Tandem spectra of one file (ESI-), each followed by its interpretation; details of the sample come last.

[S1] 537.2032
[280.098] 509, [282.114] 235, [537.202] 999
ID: Tentative composition C32H29N2O6-. Confidence 0.89.
Fragment ions: 537.202 C32H29N2O6- (precursor) | 282.114 C17H16NO3- | 280.098 C17H14NO3-

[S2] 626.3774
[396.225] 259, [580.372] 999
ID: Tentative composition C30H52N5O9-. Confidence 0.81.
Fragment ions: 580.372 C29H50N5O7- loss of CH2O2

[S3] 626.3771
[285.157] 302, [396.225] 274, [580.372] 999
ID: The ion is C30H52N5O9-. Class: Peptidomimetics. Confidence 0.96.
Fragment ions: 580.372 C29H50N5O7- loss of CH2O2 | 396.225 C18H30N5O5- | 285.157 C12H21N4O4-
